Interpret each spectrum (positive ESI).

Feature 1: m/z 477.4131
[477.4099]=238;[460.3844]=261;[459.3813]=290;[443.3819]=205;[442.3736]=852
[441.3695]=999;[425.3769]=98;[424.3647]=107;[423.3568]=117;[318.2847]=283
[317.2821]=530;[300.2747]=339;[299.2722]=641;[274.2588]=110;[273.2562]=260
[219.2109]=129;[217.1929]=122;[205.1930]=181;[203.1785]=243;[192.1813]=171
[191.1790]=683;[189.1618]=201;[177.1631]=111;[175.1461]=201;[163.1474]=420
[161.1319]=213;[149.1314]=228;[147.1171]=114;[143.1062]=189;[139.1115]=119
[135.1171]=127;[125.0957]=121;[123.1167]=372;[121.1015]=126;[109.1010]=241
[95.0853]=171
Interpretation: Ion C30H54NO3+, likely [M+NH4]+ of C30H50O3; structure open. What was isolated is the M+1 isotope of that ion. Observed at 747 s.

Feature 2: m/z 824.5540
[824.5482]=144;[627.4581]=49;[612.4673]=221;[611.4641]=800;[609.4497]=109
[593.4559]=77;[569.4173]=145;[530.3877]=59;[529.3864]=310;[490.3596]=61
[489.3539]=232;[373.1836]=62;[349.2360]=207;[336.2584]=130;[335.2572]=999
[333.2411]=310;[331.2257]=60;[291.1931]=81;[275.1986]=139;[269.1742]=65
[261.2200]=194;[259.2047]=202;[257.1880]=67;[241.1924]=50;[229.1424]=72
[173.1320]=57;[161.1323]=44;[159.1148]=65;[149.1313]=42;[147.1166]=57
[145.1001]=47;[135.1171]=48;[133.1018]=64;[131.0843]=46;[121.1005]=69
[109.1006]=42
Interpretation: By mass alone: 173.1320 C13H17+, 147.1166 C11H15+. Observed at 747 s.

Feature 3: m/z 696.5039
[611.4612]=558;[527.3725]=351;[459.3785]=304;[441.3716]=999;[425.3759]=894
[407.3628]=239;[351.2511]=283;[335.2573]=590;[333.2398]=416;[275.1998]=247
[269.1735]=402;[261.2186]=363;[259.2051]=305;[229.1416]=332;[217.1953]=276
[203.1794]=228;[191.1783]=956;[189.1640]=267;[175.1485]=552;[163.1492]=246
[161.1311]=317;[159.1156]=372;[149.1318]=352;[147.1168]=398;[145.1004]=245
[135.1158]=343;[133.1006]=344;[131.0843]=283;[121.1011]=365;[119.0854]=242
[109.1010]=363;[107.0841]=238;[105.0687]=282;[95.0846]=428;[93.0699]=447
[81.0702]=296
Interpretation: Ranked ion formulas (unconfirmed): C39H70NO9+ (score 0.79, explains 90%). The first would be C39H69NO9 as [M+H]+. Assuming C39H70NO9+: fragments: 459.3785 C30H51O3+, 441.3716 C30H49O2+, 425.3759 C30H49O+, 351.2511 C21H35O4+, 335.2573 C21H35O3+, 333.2398 C21H33O3+, 275.1998 C18H27O2+, 269.1735 C15H25O4+, 261.2186 C18H29O+, 259.2051 C18H27O+, 229.1416 C12H21O4+, 191.1783 C14H23+, 159.1156 C12H15+, 149.1318 C11H17+, 147.1168 C11H15+, 145.1004 C11H13+, 135.1158 C10H15+, 131.0843 C10H11+, 119.0854 C9H11+, 109.1010 C8H13+, 107.0841 C8H11+, 105.0687 C8H9+, 95.0846 C7H11+, 93.0699 C7H9+, 81.0702 C6H9+. Observed at 749 s.

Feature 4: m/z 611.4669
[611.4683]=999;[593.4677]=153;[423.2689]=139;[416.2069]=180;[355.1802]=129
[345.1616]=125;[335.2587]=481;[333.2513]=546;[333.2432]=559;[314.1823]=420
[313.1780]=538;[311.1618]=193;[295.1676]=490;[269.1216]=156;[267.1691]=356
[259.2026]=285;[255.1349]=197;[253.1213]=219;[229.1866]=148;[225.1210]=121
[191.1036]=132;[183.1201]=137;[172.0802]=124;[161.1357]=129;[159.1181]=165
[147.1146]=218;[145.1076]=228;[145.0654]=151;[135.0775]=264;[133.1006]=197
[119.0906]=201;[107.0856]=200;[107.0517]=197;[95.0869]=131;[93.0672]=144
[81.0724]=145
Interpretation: By mass alone: 145.1076 C5H13N4O+, 107.0856 C8H11+. Observed at 751 s.

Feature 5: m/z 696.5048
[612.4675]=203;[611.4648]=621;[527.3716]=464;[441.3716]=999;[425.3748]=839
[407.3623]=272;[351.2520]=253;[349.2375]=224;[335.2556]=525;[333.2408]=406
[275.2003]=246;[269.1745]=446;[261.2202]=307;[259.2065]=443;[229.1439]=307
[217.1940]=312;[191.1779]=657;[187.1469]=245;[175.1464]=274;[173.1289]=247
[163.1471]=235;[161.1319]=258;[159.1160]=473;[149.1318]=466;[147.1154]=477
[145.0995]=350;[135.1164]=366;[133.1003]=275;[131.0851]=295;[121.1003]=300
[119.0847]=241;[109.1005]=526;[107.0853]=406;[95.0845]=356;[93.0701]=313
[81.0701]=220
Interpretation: By mass alone: 163.1471 C12H19+, 159.1160 C12H15+, 149.1318 C11H17+, 147.1154 C11H15+, 135.1164 C10H15+, 131.0851 C10H11+, 119.0847 C9H11+, 109.1005 C8H13+, 107.0853 C8H11+, 95.0845 C7H11+, 93.0701 C7H9+, 81.0701 C6H9+. Observed at 752 s.

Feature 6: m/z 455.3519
[455.3487]=999 = precursor;[438.3410]=85;[437.3381]=429 = C30H45O2+ loss of H2O;[421.3441]=253;[419.3257]=88
[335.2710]=89 = C25H35+;[330.2531]=81 = C22H34O2+•;[329.2432]=437;[317.2479]=60;[311.2342]=97 = C22H31O+
[293.2251]=40 = C22H29+;[269.1919]=45;[255.1737]=75 = C18H23O+;[243.1735]=129 = C17H23O+;[213.1624]=47 = C16H21+
[199.1497]=40;[187.1478]=82 = C14H19+;[179.1420]=40 = C12H19O+;[177.1319]=51;[173.1330]=115
[163.1468]=61 = C12H19+;[163.1090]=58;[161.1310]=98;[159.1150]=77 = C12H15+;[149.1330]=46
[147.1155]=65 = C11H15+;[145.1002]=48 = C11H13+;[137.1334]=47;[135.1161]=101 = C10H15+;[133.1011]=54
[123.1159]=111 = C9H15+;[121.1011]=190;[119.0848]=114 = C9H11+;[109.0997]=146 = C8H13+;[97.0994]=60
[95.0870]=101
Interpretation: Ion formula C30H47O3+; adduct and structure open. Observed at 755 s.

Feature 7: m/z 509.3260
[509.3240]=999 = precursor;[315.1946]=257 = C20H27O3+;[298.1874]=20;[297.1832]=324 = C20H25O2+;[287.1977]=19 = C19H27O2+
[279.1710]=76;[269.1886]=134 = C19H25O+;[257.1521]=29 = C17H21O2+;[255.1718]=22 = C18H23O+;[255.1374]=33 = C17H19O2+
[253.1587]=25;[251.1790]=51 = C19H23+;[241.1266]=28;[237.1301]=51;[235.1491]=19
[227.1398]=25;[225.1309]=32;[219.1369]=20 = C14H19O2+;[215.1069]=22;[213.1255]=34 = C15H17O+
[211.1416]=21;[211.1104]=85 = C15H15O+;[209.1325]=55;[207.1171]=21;[201.1286]=30
[195.1140]=30;[187.1095]=21;[177.1273]=192 = C12H17O+;[177.0888]=29;[173.0944]=34 = C12H13O+
[163.1093]=21;[159.0782]=45;[137.0947]=27 = C9H13O+;[133.1016]=25;[123.0820]=20
[107.0471]=43
Interpretation: Tentative composition C32H45O5+. Observed at 755 s.

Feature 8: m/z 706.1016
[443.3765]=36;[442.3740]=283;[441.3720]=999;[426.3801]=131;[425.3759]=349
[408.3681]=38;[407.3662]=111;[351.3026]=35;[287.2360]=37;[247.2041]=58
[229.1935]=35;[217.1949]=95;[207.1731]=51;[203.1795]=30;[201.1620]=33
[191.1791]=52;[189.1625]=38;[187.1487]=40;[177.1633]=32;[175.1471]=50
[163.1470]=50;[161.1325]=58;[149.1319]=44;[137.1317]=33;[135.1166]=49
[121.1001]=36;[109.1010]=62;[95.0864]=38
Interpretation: By mass alone: 163.1470 C12H19+, 109.1010 C8H13+. Observed at 755 s.

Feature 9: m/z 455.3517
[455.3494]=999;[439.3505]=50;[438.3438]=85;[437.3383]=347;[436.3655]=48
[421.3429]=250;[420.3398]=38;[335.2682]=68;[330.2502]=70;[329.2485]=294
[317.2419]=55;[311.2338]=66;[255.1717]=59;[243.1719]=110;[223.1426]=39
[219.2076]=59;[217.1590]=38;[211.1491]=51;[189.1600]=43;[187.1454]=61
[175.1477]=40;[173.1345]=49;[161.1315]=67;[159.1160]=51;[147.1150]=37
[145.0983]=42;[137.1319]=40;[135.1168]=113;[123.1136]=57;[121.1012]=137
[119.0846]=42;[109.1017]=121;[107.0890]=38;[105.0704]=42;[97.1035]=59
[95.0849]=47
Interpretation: Ion formula C30H47O3+; adduct and structure open. A better scan would help confirm this. Observed at 756 s.

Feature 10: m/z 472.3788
[472.3759]=757 = precursor;[455.3483]=282 = C30H47O3+ loss of NH3;[437.3399]=273 = C30H45O2+ loss of H2O + NH3;[422.3472]=102;[421.3456]=471
[379.2960]=103 = C27H39O+ loss of C3H11NO2;[369.2767]=395 = C25H37O2+;[335.2723]=204;[311.2348]=176 = C22H31O+;[309.2208]=181
[297.2190]=134 = C21H29O+;[293.2249]=845;[291.2057]=156;[281.2250]=549 = C21H29+;[269.1888]=327 = C19H25O+
[255.1732]=635 = C18H23O+;[253.1940]=158 = C19H25+;[251.1776]=202 = C19H23+;[243.1730]=999 = C17H23O+;[237.1604]=160
[229.1580]=163 = C16H21O+;[225.1637]=260;[223.1459]=290 = C17H19+;[211.1478]=174 = C16H19+;[203.1422]=164 = C14H19O+
[197.1319]=153 = C15H17+;[185.1316]=108 = C14H17+;[183.1159]=342 = C14H15+;[177.1261]=105 = C12H17O+;[169.1014]=172
[163.1477]=135 = C12H19+;[157.0999]=204 = C12H13+;[143.0853]=151 = C11H11+;[137.1313]=133 = C10H17+;[109.1009]=215 = C8H13+
[95.0851]=108 = C7H11+
Interpretation: Tentative composition C30H50NO3+. Observed at 757 s.

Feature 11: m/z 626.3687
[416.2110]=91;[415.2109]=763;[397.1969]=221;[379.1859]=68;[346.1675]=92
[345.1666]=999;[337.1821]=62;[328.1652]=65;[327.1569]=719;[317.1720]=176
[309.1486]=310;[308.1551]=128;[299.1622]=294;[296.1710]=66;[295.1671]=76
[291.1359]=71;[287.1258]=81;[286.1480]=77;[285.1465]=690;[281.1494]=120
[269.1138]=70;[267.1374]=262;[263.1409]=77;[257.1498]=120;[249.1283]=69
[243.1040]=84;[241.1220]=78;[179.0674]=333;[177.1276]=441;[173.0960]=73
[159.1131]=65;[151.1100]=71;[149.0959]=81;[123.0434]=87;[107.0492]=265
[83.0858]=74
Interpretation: By mass alone: 149.0959 C10H13O+, 123.0434 C7H7O2+, 107.0492 C7H7O+, 83.0858 C6H11+. Observed at 762 s.

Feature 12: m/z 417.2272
[417.2246]=999 = precursor;[399.3274]=144;[383.3302]=89;[383.2163]=127;[347.1828]=176 = C20H27O5+ loss of C4H6O
[329.1741]=370 = C20H25O4+ loss of C4H8O2;[313.1789]=138 = C20H25O3+;[311.1596]=154;[297.1541]=104;[295.1690]=95 = C20H23O2+
[271.1312]=258 = C17H19O3+;[269.1497]=105;[253.1197]=153 = C17H17O2+;[243.1360]=199 = C16H19O2+;[237.1476]=151 = C14H21O3+
[229.1208]=132 = C15H17O2+;[225.1247]=103;[213.0887]=123;[181.0847]=92 = C10H13O3+;[177.0892]=93 = C11H13O2+
[175.0749]=108 = C11H11O2+;[173.0939]=112;[169.0925]=102;[167.1068]=90;[165.0899]=534 = C10H13O2+
[163.0764]=314;[161.0980]=131;[159.0787]=122 = C11H11O+;[149.0960]=168 = C10H13O+;[147.0791]=279 = C10H11O+
[137.0956]=449 = C9H13O+;[136.0872]=153 = C9H12O+•;[135.0793]=338 = C9H11O+;[125.0593]=188 = C7H9O2+;[123.0778]=96
[109.0652]=95 = C7H9O+
Interpretation: Tentative composition C24H33O6+. Observed at 766 s.

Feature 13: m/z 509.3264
[509.3245]=999 = precursor;[316.1951]=36;[315.1945]=367 = C20H27O3+;[298.1874]=41;[297.1841]=410 = C20H25O2+
[287.2002]=26 = C19H27O2+;[279.1734]=114 = C20H23O+;[269.1894]=112 = C19H25O+;[257.1542]=26;[255.1367]=38 = C17H19O2+
[253.1573]=44 = C18H21O+;[251.1783]=66 = C19H23+;[241.1208]=35 = C16H17O2+;[239.1410]=33 = C17H19O+;[237.1257]=52 = C17H17O+
[227.1418]=44 = C16H19O+;[225.1259]=24 = C16H17O+;[219.1379]=39;[213.1267]=43 = C15H17O+;[211.1122]=78
[209.1319]=50 = C16H17+;[201.1266]=45 = C14H17O+;[201.0900]=24 = C13H13O2+;[199.1108]=29 = C14H15O+;[195.1161]=27 = C15H15+
[191.1414]=21 = C13H19O+;[185.0955]=26 = C13H13O+;[177.1261]=174 = C12H17O+;[177.0905]=39 = C11H13O2+;[173.0953]=53 = C12H13O+
[161.0961]=58 = C11H13O+;[159.0794]=62 = C11H11O+;[157.1010]=21 = C12H13+;[137.0967]=23;[133.1010]=25
[107.0482]=78 = C7H7O+
Interpretation: Tentative composition C32H45O5+. Observed at 768 s.

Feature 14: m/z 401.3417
[401.3395]=999 = precursor;[384.3332]=112;[383.3274]=603 = C27H43O+ loss of H2O;[383.2258]=40;[365.3192]=73 = C27H41+ loss of 2 H2O
[313.1730]=52;[295.1726]=52;[221.1865]=41;[217.1947]=41 = C16H25+;[207.1740]=311 = C14H23O+
[205.1577]=85 = C14H21O+;[203.1789]=96 = C15H23+;[201.1639]=54;[195.1726]=49 = C13H23O+;[194.1612]=46
[193.1592]=214;[191.1782]=222 = C14H23+;[189.1630]=123 = C14H21+;[187.1467]=99 = C14H19+;[181.1595]=41
[179.1436]=107;[177.1640]=103;[175.1464]=189 = C13H19+;[163.1466]=175 = C12H19+;[161.1320]=150
[159.1161]=123 = C12H15+;[149.1304]=130;[147.1156]=67 = C11H15+;[135.1185]=86;[133.0985]=47
[121.0990]=60;[119.0846]=85 = C9H11+;[109.1014]=65 = C8H13+;[107.0845]=49 = C8H11+;[95.0830]=49
[85.0648]=57 = C5H9O+
Interpretation: Ion C27H45O2+, likely [M+H]+ of C27H44O2; structure open. Observed at 768 s.
Ranked candidates for C27H44O2 [M+H]+: CC1(C)C(O)CCC2(C)C1CCC1(C)C2CCC2C1(C)CCC1(C)CCC3OC321 (0.10) | CC12CCC(=O)C1C1CCC3C4(C)CCC(O)C(C)(C)C4CCC3(C)C1(C)CC2 (0.09) | other (0.81)

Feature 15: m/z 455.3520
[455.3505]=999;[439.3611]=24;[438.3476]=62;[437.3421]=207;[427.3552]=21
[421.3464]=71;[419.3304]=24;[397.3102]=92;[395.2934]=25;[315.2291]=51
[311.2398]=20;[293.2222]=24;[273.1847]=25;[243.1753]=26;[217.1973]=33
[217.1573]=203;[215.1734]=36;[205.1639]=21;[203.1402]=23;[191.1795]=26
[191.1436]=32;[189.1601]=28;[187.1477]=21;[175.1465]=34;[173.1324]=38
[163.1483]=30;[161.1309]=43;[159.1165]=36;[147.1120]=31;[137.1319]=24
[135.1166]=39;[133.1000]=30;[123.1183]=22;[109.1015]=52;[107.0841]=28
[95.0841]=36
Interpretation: Ion formula C30H47O3+; adduct and structure open. Observed at 769 s.

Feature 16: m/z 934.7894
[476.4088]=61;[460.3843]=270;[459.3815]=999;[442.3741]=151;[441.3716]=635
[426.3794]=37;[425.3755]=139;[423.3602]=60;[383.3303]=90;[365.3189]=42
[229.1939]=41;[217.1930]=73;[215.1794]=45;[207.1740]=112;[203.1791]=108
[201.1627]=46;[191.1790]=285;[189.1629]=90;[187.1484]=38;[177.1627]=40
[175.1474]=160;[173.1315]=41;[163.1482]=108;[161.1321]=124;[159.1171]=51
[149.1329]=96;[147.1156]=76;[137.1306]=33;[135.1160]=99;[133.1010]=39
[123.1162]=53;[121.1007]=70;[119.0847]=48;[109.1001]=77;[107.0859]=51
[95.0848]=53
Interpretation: By mass alone: 147.1156 C11H15+, 135.1160 C10H15+, 123.1162 C9H15+, 109.1001 C8H13+, 95.0848 C7H11+. Observed at 770 s.

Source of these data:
Sample origin: Euphorbia amygdaloides
Instrument: Maxis II q-TOF
Preparation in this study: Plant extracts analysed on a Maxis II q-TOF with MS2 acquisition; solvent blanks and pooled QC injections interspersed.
Title: Various plant parts
